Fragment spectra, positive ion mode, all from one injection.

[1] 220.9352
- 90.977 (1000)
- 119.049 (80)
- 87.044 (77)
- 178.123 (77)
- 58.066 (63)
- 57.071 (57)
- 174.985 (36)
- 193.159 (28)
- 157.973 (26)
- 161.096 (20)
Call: Likely inorganic or metal-containing ion. A better scan would help confirm this. (p = 0.78). It comes off at 3.2 min.

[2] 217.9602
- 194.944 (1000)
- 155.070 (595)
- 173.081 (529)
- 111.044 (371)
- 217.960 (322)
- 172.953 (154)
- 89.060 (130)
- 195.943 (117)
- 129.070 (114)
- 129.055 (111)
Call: Likely inorganic or metal-containing ion. A better scan would help confirm this. (p = 0.78). It comes off at 1.0 min.

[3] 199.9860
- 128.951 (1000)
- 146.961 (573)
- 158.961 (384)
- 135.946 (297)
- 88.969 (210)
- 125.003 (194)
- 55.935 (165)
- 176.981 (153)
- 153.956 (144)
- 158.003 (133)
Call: Likely inorganic or metal-containing ion. (p = 0.80). It comes off at 1.8 min.

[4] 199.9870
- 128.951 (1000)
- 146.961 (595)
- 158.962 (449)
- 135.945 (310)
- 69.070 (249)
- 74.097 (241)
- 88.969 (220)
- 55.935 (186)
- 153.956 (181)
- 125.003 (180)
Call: Likely inorganic or metal-containing ion. (p = 0.80). It comes off at 4.5 min.

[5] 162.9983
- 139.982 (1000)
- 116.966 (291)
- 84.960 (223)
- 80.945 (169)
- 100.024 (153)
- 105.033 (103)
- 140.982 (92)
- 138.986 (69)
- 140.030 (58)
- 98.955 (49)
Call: Likely inorganic or metal-containing ion. (p = 0.80). It comes off at 3.1 min.

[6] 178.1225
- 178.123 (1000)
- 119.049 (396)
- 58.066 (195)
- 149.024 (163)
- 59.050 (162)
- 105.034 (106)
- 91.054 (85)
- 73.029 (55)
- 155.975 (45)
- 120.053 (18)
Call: [M]+ of C11H16NO, probably trimethyl(phenacyl)azanium, C[N+](C)(C)CC(=O)c1ccccc1. (p = 0.73). It comes off at 5.1 min.
Peaks: m/z 178.123 C11H16NO+ precursor | m/z 119.049 C8H7O+ loss of C3H9N | m/z 105.034 C7H5O+ benzoyl | m/z 91.054 C7H7+ loss of C4H9NO | m/z 59.050 C3H7O+ | m/z 58.066 C3H8N+ dimethyliminium
Ranked candidates for C11H16NO [M]+: 73% trimethyl(phenacyl)azanium, C[N+](C)(C)CC(=O)c1ccccc1 | 27% other

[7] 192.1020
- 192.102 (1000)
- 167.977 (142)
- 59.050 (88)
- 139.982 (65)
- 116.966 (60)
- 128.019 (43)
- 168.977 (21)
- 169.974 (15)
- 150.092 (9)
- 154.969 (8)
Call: Tentative composition C11H14NO2+. It comes off at 1.9 min.

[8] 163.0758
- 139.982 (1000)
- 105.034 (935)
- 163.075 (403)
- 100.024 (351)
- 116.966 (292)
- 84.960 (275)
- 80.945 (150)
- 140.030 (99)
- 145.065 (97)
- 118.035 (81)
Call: Composition C10H11O2+; not identified further. Possibly formed in the source. Much of the strong signal is not assigned to this ion. It comes off at 3.7 min.

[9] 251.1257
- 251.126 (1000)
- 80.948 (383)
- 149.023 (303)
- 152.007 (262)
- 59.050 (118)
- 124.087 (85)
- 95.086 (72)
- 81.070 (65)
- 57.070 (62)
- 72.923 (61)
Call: Composition C12H20NaO4+; not identified further. Another ion of the same compound would help confirm this. It comes off at 5.1 min.

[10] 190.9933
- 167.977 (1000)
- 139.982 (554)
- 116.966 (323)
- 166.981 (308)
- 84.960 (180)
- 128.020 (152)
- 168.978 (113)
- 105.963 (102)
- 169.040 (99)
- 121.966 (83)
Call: Likely inorganic or metal-containing ion. (p = 0.80). It comes off at 0.6 min.

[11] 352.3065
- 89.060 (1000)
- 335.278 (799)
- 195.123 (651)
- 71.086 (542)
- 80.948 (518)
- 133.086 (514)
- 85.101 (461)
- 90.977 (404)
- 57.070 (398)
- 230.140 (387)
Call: Tentatively 2-[2-[2-(2-decoxyethoxy)ethoxy]ethoxy]ethanol, CCCCCCCCCCOCCOCCOCCOCCO or a related isomer (C18H38O5, [M+NH4]+). Likely class: Organooxygen compounds. (p = 0.61). It comes off at 5.1 min.
Peaks: m/z 335.278 C18H39O5+ loss of NH3 | m/z 195.123 C8H19O5+ | m/z 85.101 C6H13+ | m/z 71.086 C5H11+ | m/z 57.070 C4H9+
Ranked candidates for C18H38O5 [M+NH4]+: 61% 2-[2-[2-(2-decoxyethoxy)ethoxy]ethoxy]ethanol, CCCCCCCCCCOCCOCCOCCOCCO | 7% 2-[2-[2-[2-(8-methylnonoxy)ethoxy]ethoxy]ethoxy]ethanol, CC(C)CCCCCCCOCCOCCOCCOCCO | 32% other

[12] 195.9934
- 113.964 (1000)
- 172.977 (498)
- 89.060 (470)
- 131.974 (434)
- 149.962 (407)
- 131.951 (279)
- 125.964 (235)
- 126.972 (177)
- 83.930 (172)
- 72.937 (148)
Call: Likely inorganic or metal-containing ion. (p = 0.80). It comes off at 1.9 min.

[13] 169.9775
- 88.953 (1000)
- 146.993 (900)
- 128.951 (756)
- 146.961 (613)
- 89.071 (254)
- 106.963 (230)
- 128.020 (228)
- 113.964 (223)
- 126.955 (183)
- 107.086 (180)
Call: Formula: undetermined. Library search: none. It comes off at 0.3 min.

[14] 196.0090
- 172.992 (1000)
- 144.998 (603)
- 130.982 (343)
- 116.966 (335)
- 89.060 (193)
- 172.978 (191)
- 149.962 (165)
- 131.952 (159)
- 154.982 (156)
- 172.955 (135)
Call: Likely inorganic or metal-containing ion. (p = 0.80). It comes off at 0.4 min.

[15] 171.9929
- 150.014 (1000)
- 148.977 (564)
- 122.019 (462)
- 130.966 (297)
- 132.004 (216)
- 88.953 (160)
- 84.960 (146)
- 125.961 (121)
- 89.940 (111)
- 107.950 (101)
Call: Likely inorganic or metal-containing ion. A better scan would help confirm this. (p = 0.78). It comes off at 1.5 min.

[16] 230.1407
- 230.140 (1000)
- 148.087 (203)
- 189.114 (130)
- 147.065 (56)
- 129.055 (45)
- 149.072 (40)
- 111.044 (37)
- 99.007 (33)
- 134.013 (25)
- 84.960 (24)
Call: Tentative composition C12H16N5+. (p = 0.61). It comes off at 4.4 min.
Peaks: m/z 230.140 C12H16N5+ precursor | m/z 189.114 C10H13N4+ loss of C2H3N | m/z 148.087 C8H10N3+ loss of C4H6N2 | m/z 147.065 C7H7N4+ loss of C5H9N

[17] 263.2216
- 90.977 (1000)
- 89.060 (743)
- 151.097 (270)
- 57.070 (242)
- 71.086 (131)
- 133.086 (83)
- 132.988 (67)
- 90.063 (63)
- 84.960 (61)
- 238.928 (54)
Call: Composition C14H31O4+; not identified further. Likely class: Organooxygen compounds. (p = 1.00). It comes off at 4.7 min.
Peaks: m/z 151.097 C6H15O4+ | m/z 71.086 C5H11+ | m/z 57.070 C4H9+

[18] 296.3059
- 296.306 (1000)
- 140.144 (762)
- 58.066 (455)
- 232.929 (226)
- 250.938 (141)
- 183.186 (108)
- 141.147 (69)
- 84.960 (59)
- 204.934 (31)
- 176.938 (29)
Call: Tentative composition C18H38N3+. (p = 0.68). It comes off at 0.3 min.
Peaks: m/z 296.306 C18H38N3+ precursor | m/z 183.186 C11H23N2+ | m/z 140.144 C9H18N+ | m/z 58.066 C3H8N+

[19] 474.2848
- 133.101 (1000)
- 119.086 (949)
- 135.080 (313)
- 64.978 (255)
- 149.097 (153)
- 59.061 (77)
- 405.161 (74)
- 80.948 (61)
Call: Tentative composition C27H40NO6+. (p = 0.81). It comes off at 5.0 min.
Peaks: m/z 149.097 C10H13O+ | m/z 135.080 C9H11O+ | m/z 133.101 C10H13+ | m/z 119.086 C9H11+

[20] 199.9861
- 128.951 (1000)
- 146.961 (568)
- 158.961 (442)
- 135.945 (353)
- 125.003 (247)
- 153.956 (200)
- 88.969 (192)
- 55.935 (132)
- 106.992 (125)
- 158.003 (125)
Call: Likely inorganic or metal-containing ion. (p = 0.80). It comes off at 2.3 min.

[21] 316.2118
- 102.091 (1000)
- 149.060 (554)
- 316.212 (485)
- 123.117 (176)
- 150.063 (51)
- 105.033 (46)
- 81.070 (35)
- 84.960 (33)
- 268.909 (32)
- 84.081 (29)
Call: Likely formula C16H29NO5 ([M+H]+, ion C16H30NO5+). Likely class: Fatty Acyls. (p = 0.88). It comes off at 1.8 min.
Peaks: m/z 316.212 C16H30NO5+ precursor | m/z 149.060 C9H9O2+ | m/z 123.117 C9H15+ | m/z 105.033 C7H5O+ | m/z 102.091 C5H12NO+
Ranked candidates for C16H29NO5 [M+H]+: 21% COC(=O)CCC(=O)OCCN1C(C)(C)CC(O)CC1(C)C | 6% COC(=O)CCC(=O)OC1CC(C)(C)N(CCO)C(C)(C)C1 (in silico) | 73% other

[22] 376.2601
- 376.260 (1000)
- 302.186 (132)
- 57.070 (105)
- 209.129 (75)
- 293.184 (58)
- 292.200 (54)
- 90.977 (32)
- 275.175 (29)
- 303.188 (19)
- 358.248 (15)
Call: [M+H]+ of C21H33N3O3, probably CC(C)(C)C(=O)Nc1cc(NC(=O)C(C)(C)C)cc(NC(=O)C(C)(C)C)c1. (p = 0.75). It comes off at 4.7 min.
Peaks: m/z 376.260 C21H34N3O3+ precursor | m/z 358.248 C21H32N3O2+ loss of H2O | m/z 302.186 C17H24N3O2+ loss of C4H10O | m/z 292.200 C16H26N3O2+ loss of C5H8O | m/z 275.175 C16H23N2O2+ | m/z 209.129 C11H17N2O2+ | m/z 57.070 C4H9+
Ranked candidates for C21H33N3O3 [M+H]+: 75% CC(C)(C)C(=O)Nc1cc(NC(=O)C(C)(C)C)cc(NC(=O)C(C)(C)C)c1 | 25% other

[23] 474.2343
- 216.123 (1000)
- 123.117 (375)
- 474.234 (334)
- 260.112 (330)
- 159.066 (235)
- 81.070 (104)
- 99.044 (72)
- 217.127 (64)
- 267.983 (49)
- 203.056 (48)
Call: Tentative composition C22H36NO10+. (p = 0.50). It comes off at 2.3 min.
Peaks: m/z 474.234 C22H36NO10+ precursor | m/z 260.112 C11H18NO6+ | m/z 216.123 C10H18NO4+ | m/z 203.056 C8H11O6+ | m/z 159.066 C7H11O4+ | m/z 123.117 C9H15+ | m/z 99.044 C5H7O2+ | m/z 81.070 C6H9+

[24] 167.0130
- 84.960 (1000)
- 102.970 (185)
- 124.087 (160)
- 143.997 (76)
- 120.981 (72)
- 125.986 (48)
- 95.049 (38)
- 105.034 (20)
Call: Likely calcium adduct ion: CaC5H7N2O2+. (p = 0.89). It comes off at 4.9 min.

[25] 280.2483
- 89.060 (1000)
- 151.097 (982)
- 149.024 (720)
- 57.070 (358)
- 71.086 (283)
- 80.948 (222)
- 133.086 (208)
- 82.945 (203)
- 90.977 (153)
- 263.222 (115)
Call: Tentatively 2-[2-(2-octoxyethoxy)ethoxy]ethanol, CCCCCCCCOCCOCCOCCO (C14H30O4, [M+NH4]+). Likely class: Organooxygen compounds. (p = 0.55). It comes off at 4.7 min.
Peaks: m/z 263.222 C14H31O4+ loss of NH3 | m/z 151.097 C6H15O4+ | m/z 71.086 C5H11+ | m/z 57.070 C4H9+
Ranked candidates for C14H30O4 [M+NH4]+: 55% 2-[2-(2-octoxyethoxy)ethoxy]ethanol, CCCCCCCCOCCOCCOCCO | 3% 2-[2-[2-(2-ethylhexoxy)ethoxy]ethoxy]ethanol, CCCCC(CC)COCCOCCOCCO | 42% other

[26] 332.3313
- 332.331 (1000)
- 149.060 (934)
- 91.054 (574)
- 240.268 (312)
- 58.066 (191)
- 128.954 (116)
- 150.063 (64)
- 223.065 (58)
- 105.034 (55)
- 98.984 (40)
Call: Composition C23H42N+; not identified further. (p = 0.91). It comes off at 5.0 min.
Peaks: m/z 332.331 C23H42N+ precursor | m/z 240.268 C16H34N+ loss of C7H8 | m/z 91.054 C7H7+ | m/z 58.066 C3H8N+

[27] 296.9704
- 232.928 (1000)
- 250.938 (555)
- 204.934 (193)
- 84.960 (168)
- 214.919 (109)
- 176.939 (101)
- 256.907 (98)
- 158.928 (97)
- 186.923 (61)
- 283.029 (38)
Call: Likely inorganic or metal-containing ion. (p = 0.80). It comes off at 1.6 min.

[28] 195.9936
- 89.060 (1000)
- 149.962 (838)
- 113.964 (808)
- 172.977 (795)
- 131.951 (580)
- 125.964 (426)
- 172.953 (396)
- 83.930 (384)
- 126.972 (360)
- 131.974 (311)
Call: Likely inorganic or metal-containing ion. (p = 0.80). It comes off at 1.0 min.

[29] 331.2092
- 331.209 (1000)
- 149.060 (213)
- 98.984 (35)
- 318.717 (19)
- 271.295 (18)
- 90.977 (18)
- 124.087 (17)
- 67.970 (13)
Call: Composition C15H32NaO6+; not identified further. Another ion of the same compound would help confirm this. It comes off at 2.9 min.

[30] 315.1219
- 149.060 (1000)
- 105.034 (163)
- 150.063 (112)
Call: [M+H]+ of C18H18O5; probably Diethylene glycol dibenzoate, O=C(OCCOCCOC(=O)c1ccccc1)c1ccccc1 or a near isomer. (p = 0.89). It comes off at 5.0 min.
Peaks: m/z 149.060 C9H9O2+ | m/z 105.034 C7H5O+
Ranked candidates for C18H18O5 [M+H]+: 42% Diethylene glycol dibenzoate, O=C(OCCOCCOC(=O)c1ccccc1)c1ccccc1 | 58% other

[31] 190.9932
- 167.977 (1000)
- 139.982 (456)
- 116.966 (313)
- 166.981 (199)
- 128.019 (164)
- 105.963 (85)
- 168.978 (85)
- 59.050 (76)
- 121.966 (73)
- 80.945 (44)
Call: Likely inorganic or metal-containing ion. (p = 0.80). It comes off at 1.9 min.

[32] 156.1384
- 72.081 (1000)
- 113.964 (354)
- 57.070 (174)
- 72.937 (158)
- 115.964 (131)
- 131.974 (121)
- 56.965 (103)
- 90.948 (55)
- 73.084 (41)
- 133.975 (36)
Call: Likely formula C9H17NO ([M+H]+, ion C9H18NO+). (p = 0.86). It comes off at 2.9 min.
Peaks: m/z 72.081 C4H10N+ loss of C5H8O | m/z 57.070 C4H9+ loss of C5H9NO

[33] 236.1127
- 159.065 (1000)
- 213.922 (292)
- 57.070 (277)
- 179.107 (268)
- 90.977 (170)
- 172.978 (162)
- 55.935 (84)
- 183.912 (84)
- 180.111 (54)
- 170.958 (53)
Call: [M+NH4]+ of C9H14O6, probably triacetin, CC(=O)OCC(COC(C)=O)OC(C)=O. (p = 0.79). It comes off at 2.6 min.
Peaks: m/z 159.065 C7H11O4+ loss of C2H7NO2 | m/z 57.070 C4H9+
Ranked candidates for C9H14O6 [M+NH4]+: 79% triacetin, CC(=O)OCC(COC(C)=O)OC(C)=O | 7% 1,1-diacetyloxypropan-2-yl acetate, CC(=O)OC(C)C(OC(C)=O)OC(C)=O | 3% [1-acetyloxy-3-(2-oxoethoxy)propyl] acetate, CC(=O)OC(CCOCC=O)OC(C)=O | 11% other

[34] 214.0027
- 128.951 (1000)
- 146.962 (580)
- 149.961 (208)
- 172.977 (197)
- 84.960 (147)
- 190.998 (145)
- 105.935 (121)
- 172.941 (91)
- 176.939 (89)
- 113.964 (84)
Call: Likely inorganic or metal-containing ion. (p = 0.80). It comes off at 0.4 min.

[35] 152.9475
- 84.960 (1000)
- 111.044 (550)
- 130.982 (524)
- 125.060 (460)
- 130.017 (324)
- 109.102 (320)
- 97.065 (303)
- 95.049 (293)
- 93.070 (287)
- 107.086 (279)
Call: Formula: undetermined. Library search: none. It comes off at 0.3 min.

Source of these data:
Acquired on: Q Exactive
Run details: material: water; run type: medium control
Data set: ONR RatStudy
